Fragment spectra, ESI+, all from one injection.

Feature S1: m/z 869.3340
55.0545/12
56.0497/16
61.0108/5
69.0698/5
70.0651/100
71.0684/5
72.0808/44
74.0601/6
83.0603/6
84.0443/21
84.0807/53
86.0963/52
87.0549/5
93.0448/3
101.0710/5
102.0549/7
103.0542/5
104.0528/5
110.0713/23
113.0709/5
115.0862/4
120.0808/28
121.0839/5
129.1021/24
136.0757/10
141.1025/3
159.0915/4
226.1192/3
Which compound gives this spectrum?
By mass alone: 136.0757 C8H10NO+, 129.1021 C6H13N2O+, 120.0808 C8H10N+, 110.0713 C5H8N3+, 102.0549 C4H8NO2+, 87.0549 C3H7N2O+, 86.0963 C5H12N+, 84.0807 C5H10N+, 84.0443 C4H6NO+, 83.0603 C4H7N2+, 74.0601 C3H8NO+, 72.0808 C4H10N+, 70.0651 C4H8N+, 56.0497 C3H6N+, 55.0545 C4H7+. Often a marker: 120.0808 (phenylalanine immonium), 110.0713 (histidine immonium), 86.0963 (leucine or isoleucine immonium); isomers are possible. Elutes at 5.3 min.

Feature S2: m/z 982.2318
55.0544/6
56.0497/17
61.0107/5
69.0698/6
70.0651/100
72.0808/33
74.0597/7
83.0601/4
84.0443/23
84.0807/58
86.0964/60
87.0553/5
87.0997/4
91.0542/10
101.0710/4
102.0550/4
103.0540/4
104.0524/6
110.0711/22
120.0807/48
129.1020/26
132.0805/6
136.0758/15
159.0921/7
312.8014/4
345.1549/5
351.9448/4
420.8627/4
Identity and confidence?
By mass alone: 136.0758 C8H10NO+, 132.0805 C9H10N+, 129.1020 C6H13N2O+, 120.0807 C8H10N+, 110.0711 C5H8N3+, 91.0542 C7H7+, 86.0964 C5H12N+, 84.0807 C5H10N+, 84.0443 C4H6NO+, 74.0597 C3H8NO+, 72.0808 C4H10N+, 70.0651 C4H8N+, 69.0698 C5H9+, 56.0497 C3H6N+, 55.0544 C4H7+. Often a marker: 120.0807 (phenylalanine immonium), 110.0711 (histidine immonium), 86.0964 (leucine or isoleucine immonium); isomers are possible. Elutes at 5.3 min.

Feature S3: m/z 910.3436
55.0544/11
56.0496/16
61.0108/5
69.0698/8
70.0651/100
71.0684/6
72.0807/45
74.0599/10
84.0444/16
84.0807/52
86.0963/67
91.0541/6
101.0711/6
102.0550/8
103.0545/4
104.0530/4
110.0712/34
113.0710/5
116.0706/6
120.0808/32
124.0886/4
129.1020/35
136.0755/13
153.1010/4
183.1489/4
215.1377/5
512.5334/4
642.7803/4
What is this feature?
By mass alone: 136.0755 C8H10NO+, 129.1020 C6H13N2O+, 120.0808 C8H10N+, 116.0706 C5H10NO2+, 110.0712 C5H8N3+, 102.0550 C4H8NO2+, 101.0711 C4H9N2O+, 91.0541 C7H7+, 86.0963 C5H12N+, 84.0807 C5H10N+, 84.0444 C4H6NO+, 74.0599 C3H8NO+, 72.0807 C4H10N+, 70.0651 C4H8N+, 69.0698 C5H9+, 56.0496 C3H6N+, 55.0544 C4H7+. Often a marker: 120.0808 (phenylalanine immonium), 110.0712 (histidine immonium), 86.0963 (leucine or isoleucine immonium); isomers are possible. Elutes at 5.3 min.

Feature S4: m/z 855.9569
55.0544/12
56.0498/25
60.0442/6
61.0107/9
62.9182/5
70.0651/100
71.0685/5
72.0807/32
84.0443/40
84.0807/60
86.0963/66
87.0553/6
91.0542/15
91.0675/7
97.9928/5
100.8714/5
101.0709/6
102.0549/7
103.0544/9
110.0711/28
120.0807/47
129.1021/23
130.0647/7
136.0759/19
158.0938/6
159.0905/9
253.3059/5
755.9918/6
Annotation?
By mass alone: 136.0759 C8H10NO+, 130.0647 C9H8N+, 129.1021 C6H13N2O+, 120.0807 C8H10N+, 110.0711 C5H8N3+, 103.0544 C8H7+, 102.0549 C4H8NO2+, 101.0709 C4H9N2O+, 91.0542 C7H7+, 87.0553 C3H7N2O+, 86.0963 C5H12N+, 84.0807 C5H10N+, 84.0443 C4H6NO+, 72.0807 C4H10N+, 70.0651 C4H8N+, 60.0442 C2H6NO+, 56.0498 C3H6N+, 55.0544 C4H7+. Often a marker: 136.0759 (tyrosine immonium), 120.0807 (phenylalanine immonium), 110.0711 (histidine immonium); isomers are possible. Elutes at 5.3 min.

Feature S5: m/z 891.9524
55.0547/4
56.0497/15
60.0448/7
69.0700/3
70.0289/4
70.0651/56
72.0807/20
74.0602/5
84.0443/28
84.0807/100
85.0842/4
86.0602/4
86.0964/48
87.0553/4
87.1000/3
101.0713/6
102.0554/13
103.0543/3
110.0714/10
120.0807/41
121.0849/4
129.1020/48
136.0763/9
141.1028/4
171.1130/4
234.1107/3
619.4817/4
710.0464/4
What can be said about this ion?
By mass alone: 129.1020 C6H13N2O+, 120.0807 C8H10N+, 110.0714 C5H8N3+, 102.0554 C4H8NO2+, 101.0713 C4H9N2O+, 86.0964 C5H12N+, 84.0807 C5H10N+, 84.0443 C4H6NO+, 72.0807 C4H10N+, 70.0651 C4H8N+, 60.0448 C2H6NO+, 56.0497 C3H6N+. Often a marker: 120.0807 (phenylalanine immonium), 86.0964 (leucine or isoleucine immonium), 84.0807 (lysine or pipecolate immonium); isomers are possible. Elutes at 5.3 min.

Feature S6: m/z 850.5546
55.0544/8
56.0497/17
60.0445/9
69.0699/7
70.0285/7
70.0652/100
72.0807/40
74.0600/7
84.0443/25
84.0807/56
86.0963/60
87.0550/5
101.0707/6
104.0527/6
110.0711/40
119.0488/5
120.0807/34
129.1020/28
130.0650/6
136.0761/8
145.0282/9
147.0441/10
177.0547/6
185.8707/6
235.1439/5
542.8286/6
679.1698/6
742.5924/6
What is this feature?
By mass alone: 136.0761 C8H10NO+, 130.0650 C9H8N+, 129.1020 C6H13N2O+, 120.0807 C8H10N+, 119.0488 C8H7O+, 110.0711 C5H8N3+, 101.0707 C4H9N2O+, 87.0550 C3H7N2O+, 86.0963 C5H12N+, 84.0807 C5H10N+, 84.0443 C4H6NO+, 74.0600 C3H8NO+, 72.0807 C4H10N+, 70.0652 C4H8N+, 70.0285 C3H4NO+, 69.0699 C5H9+, 60.0445 C2H6NO+, 56.0497 C3H6N+, 55.0544 C4H7+. Often a marker: 120.0807 (phenylalanine immonium), 110.0711 (histidine immonium), 86.0963 (leucine or isoleucine immonium); isomers are possible. Elutes at 5.3 min.

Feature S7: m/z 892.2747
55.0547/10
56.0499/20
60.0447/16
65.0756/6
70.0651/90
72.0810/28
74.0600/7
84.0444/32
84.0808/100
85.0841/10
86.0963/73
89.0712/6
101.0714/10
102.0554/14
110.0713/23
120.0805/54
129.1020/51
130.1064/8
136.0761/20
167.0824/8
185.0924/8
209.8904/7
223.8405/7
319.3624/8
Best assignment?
By mass alone: 129.1020 C6H13N2O+, 120.0805 C8H10N+, 110.0713 C5H8N3+, 89.0712 C3H9N2O+, 86.0963 C5H12N+, 84.0808 C5H10N+, 84.0444 C4H6NO+, 74.0600 C3H8NO+, 72.0810 C4H10N+, 70.0651 C4H8N+, 60.0447 C2H6NO+, 56.0499 C3H6N+. Often a marker: 120.0805 (phenylalanine immonium), 110.0713 (histidine immonium), 86.0963 (leucine or isoleucine immonium); isomers are possible. Elutes at 5.3 min.

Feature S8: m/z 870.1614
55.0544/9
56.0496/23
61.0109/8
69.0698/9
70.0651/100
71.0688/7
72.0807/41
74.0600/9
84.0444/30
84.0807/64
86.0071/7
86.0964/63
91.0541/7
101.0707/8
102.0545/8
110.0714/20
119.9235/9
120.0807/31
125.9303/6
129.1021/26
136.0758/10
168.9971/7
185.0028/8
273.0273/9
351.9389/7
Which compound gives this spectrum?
By mass alone: 136.0758 C8H10NO+, 129.1021 C6H13N2O+, 120.0807 C8H10N+, 110.0714 C5H8N3+, 102.0545 C4H8NO2+, 101.0707 C4H9N2O+, 91.0541 C7H7+, 86.0964 C5H12N+, 84.0807 C5H10N+, 84.0444 C4H6NO+, 74.0600 C3H8NO+, 72.0807 C4H10N+, 70.0651 C4H8N+, 69.0698 C5H9+, 56.0496 C3H6N+, 55.0544 C4H7+. Often a marker: 120.0807 (phenylalanine immonium), 110.0714 (histidine immonium), 86.0964 (leucine or isoleucine immonium); isomers are possible. Elutes at 5.3 min.

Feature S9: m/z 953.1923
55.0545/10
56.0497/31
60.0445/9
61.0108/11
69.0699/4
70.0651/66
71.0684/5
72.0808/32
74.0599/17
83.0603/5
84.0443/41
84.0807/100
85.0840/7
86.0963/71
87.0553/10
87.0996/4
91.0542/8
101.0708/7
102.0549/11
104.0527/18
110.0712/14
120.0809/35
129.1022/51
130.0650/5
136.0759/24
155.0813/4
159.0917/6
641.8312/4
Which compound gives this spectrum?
By mass alone: 159.0917 C10H11N2+, 136.0759 C8H10NO+, 129.1022 C6H13N2O+, 120.0809 C8H10N+, 110.0712 C5H8N3+, 102.0549 C4H8NO2+, 101.0708 C4H9N2O+, 91.0542 C7H7+, 87.0553 C3H7N2O+, 86.0963 C5H12N+, 84.0807 C5H10N+, 84.0443 C4H6NO+, 83.0603 C4H7N2+, 74.0599 C3H8NO+, 72.0808 C4H10N+, 70.0651 C4H8N+, 60.0445 C2H6NO+, 56.0497 C3H6N+, 55.0545 C4H7+. Often a marker: 136.0759 (tyrosine immonium), 120.0809 (phenylalanine immonium), 86.0963 (leucine or isoleucine immonium); isomers are possible. Elutes at 5.4 min.

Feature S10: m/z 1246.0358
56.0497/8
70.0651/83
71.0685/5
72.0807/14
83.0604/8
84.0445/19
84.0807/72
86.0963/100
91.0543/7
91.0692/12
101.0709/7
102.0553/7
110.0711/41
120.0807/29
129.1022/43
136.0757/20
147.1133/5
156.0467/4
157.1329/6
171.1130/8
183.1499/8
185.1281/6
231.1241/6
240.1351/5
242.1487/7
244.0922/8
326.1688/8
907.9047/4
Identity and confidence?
By mass alone: 171.1130 C8H15N2O2+, 157.1329 C8H17N2O+, 136.0757 C8H10NO+, 129.1022 C6H13N2O+, 120.0807 C8H10N+, 110.0711 C5H8N3+, 102.0553 C4H8NO2+, 101.0709 C4H9N2O+, 91.0543 C7H7+, 86.0963 C5H12N+, 84.0807 C5H10N+, 84.0445 C4H6NO+, 83.0604 C4H7N2+, 72.0807 C4H10N+, 70.0651 C4H8N+, 56.0497 C3H6N+. Often a marker: 136.0757 (tyrosine immonium), 120.0807 (phenylalanine immonium), 110.0711 (histidine immonium); isomers are possible. Elutes at 5.4 min.

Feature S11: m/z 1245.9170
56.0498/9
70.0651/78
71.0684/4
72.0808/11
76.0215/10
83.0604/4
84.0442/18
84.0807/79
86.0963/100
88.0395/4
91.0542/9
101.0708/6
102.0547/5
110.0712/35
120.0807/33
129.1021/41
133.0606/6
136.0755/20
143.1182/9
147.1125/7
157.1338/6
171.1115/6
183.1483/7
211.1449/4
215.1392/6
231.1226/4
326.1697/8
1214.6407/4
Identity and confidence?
By mass alone: 157.1338 C8H17N2O+, 147.1125 C6H15N2O2+, 143.1182 C7H15N2O+, 136.0755 C8H10NO+, 129.1021 C6H13N2O+, 120.0807 C8H10N+, 110.0712 C5H8N3+, 102.0547 C4H8NO2+, 101.0708 C4H9N2O+, 91.0542 C7H7+, 86.0963 C5H12N+, 84.0807 C5H10N+, 84.0442 C4H6NO+, 72.0808 C4H10N+, 70.0651 C4H8N+, 56.0498 C3H6N+. Often a marker: 136.0755 (tyrosine immonium), 120.0807 (phenylalanine immonium), 110.0712 (histidine immonium); isomers are possible. Elutes at 5.4 min.

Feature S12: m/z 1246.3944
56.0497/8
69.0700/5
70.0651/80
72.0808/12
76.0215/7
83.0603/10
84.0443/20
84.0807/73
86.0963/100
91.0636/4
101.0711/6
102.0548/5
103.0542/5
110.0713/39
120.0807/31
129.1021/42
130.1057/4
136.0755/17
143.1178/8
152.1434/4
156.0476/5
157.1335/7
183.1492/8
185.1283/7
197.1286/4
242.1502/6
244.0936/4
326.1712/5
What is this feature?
By mass alone: 157.1335 C8H17N2O+, 143.1178 C7H15N2O+, 136.0755 C8H10NO+, 129.1021 C6H13N2O+, 120.0807 C8H10N+, 110.0713 C5H8N3+, 102.0548 C4H8NO2+, 101.0711 C4H9N2O+, 86.0963 C5H12N+, 84.0807 C5H10N+, 84.0443 C4H6NO+, 83.0603 C4H7N2+, 72.0808 C4H10N+, 70.0651 C4H8N+, 69.0700 C5H9+, 56.0497 C3H6N+. Often a marker: 136.0755 (tyrosine immonium), 120.0807 (phenylalanine immonium), 110.0713 (histidine immonium); isomers are possible. Elutes at 5.5 min.

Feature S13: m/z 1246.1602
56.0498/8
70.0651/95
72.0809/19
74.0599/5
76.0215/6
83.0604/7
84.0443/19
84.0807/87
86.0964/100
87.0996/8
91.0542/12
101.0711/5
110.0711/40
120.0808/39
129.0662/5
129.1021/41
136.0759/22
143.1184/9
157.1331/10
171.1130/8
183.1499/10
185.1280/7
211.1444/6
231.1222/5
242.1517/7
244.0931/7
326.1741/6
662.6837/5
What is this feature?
By mass alone: 171.1130 C8H15N2O2+, 157.1331 C8H17N2O+, 136.0759 C8H10NO+, 129.1021 C6H13N2O+, 120.0808 C8H10N+, 110.0711 C5H8N3+, 101.0711 C4H9N2O+, 91.0542 C7H7+, 86.0964 C5H12N+, 84.0807 C5H10N+, 84.0443 C4H6NO+, 83.0604 C4H7N2+, 72.0809 C4H10N+, 70.0651 C4H8N+, 56.0498 C3H6N+. Often a marker: 136.0759 (tyrosine immonium), 120.0808 (phenylalanine immonium), 110.0711 (histidine immonium); isomers are possible. Elutes at 5.6 min.

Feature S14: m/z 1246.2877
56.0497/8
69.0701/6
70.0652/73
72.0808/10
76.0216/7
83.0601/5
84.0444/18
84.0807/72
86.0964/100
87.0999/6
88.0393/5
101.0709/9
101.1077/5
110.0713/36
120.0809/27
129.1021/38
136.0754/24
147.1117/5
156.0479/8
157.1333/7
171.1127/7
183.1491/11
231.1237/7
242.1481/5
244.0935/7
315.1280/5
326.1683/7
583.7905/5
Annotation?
By mass alone: 171.1127 C8H15N2O2+, 157.1333 C8H17N2O+, 136.0754 C8H10NO+, 129.1021 C6H13N2O+, 120.0809 C8H10N+, 110.0713 C5H8N3+, 101.1077 C5H13N2+, 101.0709 C4H9N2O+, 86.0964 C5H12N+, 84.0807 C5H10N+, 84.0444 C4H6NO+, 83.0601 C4H7N2+, 72.0808 C4H10N+, 70.0652 C4H8N+, 69.0701 C5H9+, 56.0497 C3H6N+. Often a marker: 136.0754 (tyrosine immonium), 120.0809 (phenylalanine immonium), 110.0713 (histidine immonium); isomers are possible. Elutes at 5.6 min.

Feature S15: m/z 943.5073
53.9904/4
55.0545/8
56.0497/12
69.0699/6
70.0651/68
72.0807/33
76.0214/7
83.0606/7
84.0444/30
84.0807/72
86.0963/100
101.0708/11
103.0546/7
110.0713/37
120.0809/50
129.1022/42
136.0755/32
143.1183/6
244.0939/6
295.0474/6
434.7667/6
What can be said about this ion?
By mass alone: 136.0755 C8H10NO+, 129.1022 C6H13N2O+, 120.0809 C8H10N+, 110.0713 C5H8N3+, 103.0546 C8H7+, 101.0708 C4H9N2O+, 86.0963 C5H12N+, 84.0807 C5H10N+, 84.0444 C4H6NO+, 83.0606 C4H7N2+, 72.0807 C4H10N+, 70.0651 C4H8N+, 69.0699 C5H9+, 56.0497 C3H6N+, 55.0545 C4H7+. Often a marker: 136.0755 (tyrosine immonium), 120.0809 (phenylalanine immonium), 110.0713 (histidine immonium); isomers are possible. Elutes at 5.7 min.

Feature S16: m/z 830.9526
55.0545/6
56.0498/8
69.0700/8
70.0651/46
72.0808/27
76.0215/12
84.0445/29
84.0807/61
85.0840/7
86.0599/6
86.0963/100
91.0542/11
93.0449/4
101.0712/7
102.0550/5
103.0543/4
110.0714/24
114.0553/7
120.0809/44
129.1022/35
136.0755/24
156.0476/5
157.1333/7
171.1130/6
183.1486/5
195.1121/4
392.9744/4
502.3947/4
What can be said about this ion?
By mass alone: 171.1130 C8H15N2O2+, 157.1333 C8H17N2O+, 136.0755 C8H10NO+, 129.1022 C6H13N2O+, 120.0809 C8H10N+, 114.0553 C5H8NO2+, 110.0714 C5H8N3+, 102.0550 C4H8NO2+, 101.0712 C4H9N2O+, 91.0542 C7H7+, 86.0963 C5H12N+, 86.0599 C4H8NO+, 84.0807 C5H10N+, 84.0445 C4H6NO+, 72.0808 C4H10N+, 70.0651 C4H8N+, 69.0700 C5H9+, 56.0498 C3H6N+, 55.0545 C4H7+. Often a marker: 136.0755 (tyrosine immonium), 120.0809 (phenylalanine immonium), 110.0714 (histidine immonium); isomers are possible. Elutes at 5.7 min.

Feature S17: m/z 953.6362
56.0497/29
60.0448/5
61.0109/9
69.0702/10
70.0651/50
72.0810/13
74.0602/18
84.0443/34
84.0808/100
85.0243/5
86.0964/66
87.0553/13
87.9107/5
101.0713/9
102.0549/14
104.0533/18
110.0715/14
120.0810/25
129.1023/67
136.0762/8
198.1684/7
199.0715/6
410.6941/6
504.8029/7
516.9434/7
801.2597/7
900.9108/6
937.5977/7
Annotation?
By mass alone: 129.1023 C6H13N2O+, 120.0810 C8H10N+, 110.0715 C5H8N3+, 102.0549 C4H8NO2+, 101.0713 C4H9N2O+, 87.0553 C3H7N2O+, 86.0964 C5H12N+, 84.0808 C5H10N+, 84.0443 C4H6NO+, 74.0602 C3H8NO+, 72.0810 C4H10N+, 70.0651 C4H8N+, 69.0702 C5H9+, 60.0448 C2H6NO+, 56.0497 C3H6N+. Often a marker: 120.0810 (phenylalanine immonium), 86.0964 (leucine or isoleucine immonium), 84.0808 (lysine or pipecolate immonium); isomers are possible. Elutes at 6.0 min.

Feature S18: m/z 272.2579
52.0339/6
55.9770/5
57.0702/10 C4H9+
81.0698/7 C6H9+
83.0851/8 C6H11+
86.0599/14 C4H8NO+
100.0757/36 C5H10NO+
122.0268/7
225.2750/8
254.2100/35
254.2479/100 C16H32NO+ (H2O lost)
272.2600/37 C16H34NO2+ precursor
What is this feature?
C16H34NO2+; most likely C16H33NO2 as [M+H]+. No structure assigned. Elutes at 6.1 min.
Candidates for C16H33NO2 [M+H]+, with the chance of each: CCCCCCCCCCCCN1CCOC(O)C1 (in silico) (0.11) | other (0.89)

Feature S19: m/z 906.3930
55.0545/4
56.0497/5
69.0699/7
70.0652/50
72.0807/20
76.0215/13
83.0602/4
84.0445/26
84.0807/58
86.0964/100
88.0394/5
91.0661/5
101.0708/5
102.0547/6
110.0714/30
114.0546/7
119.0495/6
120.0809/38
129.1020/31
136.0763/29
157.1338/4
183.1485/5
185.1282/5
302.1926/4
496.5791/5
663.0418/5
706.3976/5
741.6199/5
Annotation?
By mass alone: 129.1020 C6H13N2O+, 120.0809 C8H10N+, 114.0546 C5H8NO2+, 110.0714 C5H8N3+, 102.0547 C4H8NO2+, 88.0394 C3H6NO2+, 86.0964 C5H12N+, 84.0807 C5H10N+, 84.0445 C4H6NO+, 72.0807 C4H10N+, 70.0652 C4H8N+, 69.0699 C5H9+, 56.0497 C3H6N+. Often a marker: 120.0809 (phenylalanine immonium), 110.0714 (histidine immonium), 86.0964 (leucine or isoleucine immonium); isomers are possible. Elutes at 6.3 min.

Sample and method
Organism: Mus musculus
Instrument: Q Exactive
Preparation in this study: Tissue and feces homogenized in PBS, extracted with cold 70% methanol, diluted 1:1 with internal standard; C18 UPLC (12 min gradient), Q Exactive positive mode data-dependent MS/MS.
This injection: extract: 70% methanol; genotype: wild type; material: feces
Dataset: BAAT knockout mouse metabolome
MassIVE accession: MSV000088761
